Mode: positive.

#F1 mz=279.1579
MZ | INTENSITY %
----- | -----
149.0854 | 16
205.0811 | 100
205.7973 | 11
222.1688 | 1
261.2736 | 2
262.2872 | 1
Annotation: Ion formula probably C16H23O4+. Much of the strong signal is not assigned to this ion. Retention time: 73.7 min.

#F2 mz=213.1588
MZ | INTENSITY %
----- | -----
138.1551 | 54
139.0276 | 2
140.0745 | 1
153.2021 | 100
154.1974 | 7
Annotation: Ion formula probably C11H21N2O2+. Much of the strong signal is not assigned to this ion. Retention time: 73.7 min.

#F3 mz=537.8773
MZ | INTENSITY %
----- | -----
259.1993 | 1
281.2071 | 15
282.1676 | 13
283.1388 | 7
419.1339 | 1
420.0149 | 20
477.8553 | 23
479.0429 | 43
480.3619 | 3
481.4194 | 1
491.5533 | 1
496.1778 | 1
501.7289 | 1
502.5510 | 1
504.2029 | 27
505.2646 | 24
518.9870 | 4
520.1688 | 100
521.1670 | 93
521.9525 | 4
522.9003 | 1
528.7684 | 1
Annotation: Reads as inorganic or metal-containing ion. A better scan would help confirm this. Retention time: 74.0 min.

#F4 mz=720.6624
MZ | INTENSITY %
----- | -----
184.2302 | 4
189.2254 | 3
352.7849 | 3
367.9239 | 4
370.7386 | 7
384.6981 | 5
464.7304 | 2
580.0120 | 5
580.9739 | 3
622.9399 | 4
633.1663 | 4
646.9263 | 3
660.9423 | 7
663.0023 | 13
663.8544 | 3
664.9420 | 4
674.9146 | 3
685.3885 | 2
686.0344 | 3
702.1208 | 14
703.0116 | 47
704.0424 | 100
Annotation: Ion formula probably C49H86NO2+. A better scan would help confirm this. Retention time: 73.6 min.

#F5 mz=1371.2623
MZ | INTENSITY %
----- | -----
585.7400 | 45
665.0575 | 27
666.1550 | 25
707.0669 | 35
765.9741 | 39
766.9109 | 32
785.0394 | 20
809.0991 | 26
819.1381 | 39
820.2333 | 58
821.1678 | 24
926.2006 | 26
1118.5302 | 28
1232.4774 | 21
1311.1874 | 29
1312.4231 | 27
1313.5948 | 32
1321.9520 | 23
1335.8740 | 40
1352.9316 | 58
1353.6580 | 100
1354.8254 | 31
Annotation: Ion formula probably C94H164NO4+. This ion alone may not settle the call. Retention time: 73.6 min.

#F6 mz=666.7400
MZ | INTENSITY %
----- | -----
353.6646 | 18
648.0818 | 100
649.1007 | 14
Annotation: Reads as inorganic or metal-containing ion. A better scan would help confirm this. Retention time: 73.7 min.

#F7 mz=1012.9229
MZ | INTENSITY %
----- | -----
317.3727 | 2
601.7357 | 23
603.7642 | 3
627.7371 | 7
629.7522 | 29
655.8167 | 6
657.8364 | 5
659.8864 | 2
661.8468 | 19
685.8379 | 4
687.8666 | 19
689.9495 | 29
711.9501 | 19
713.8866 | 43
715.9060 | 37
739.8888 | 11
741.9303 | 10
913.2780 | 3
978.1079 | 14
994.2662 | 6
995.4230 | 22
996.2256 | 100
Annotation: Ion formula probably C65H122NO6+. Retention time: 73.6 min.

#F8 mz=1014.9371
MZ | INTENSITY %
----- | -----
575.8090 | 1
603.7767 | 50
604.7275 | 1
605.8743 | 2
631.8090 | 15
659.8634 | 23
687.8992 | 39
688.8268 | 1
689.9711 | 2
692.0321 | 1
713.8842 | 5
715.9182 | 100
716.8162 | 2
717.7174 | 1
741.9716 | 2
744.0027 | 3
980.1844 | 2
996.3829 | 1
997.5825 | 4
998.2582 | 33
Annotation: Ion formula probably C65H124NO6+. A better scan would help confirm this. Retention time: 73.8 min.

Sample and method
Organism: Homo sapiens
Acquired on: LTQ Orbitrap Velos
Method: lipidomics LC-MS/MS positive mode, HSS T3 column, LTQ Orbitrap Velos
Treatment: icMERS-CoV infection
Time: 36 h
Material: primary human airway epithelial cells
Study: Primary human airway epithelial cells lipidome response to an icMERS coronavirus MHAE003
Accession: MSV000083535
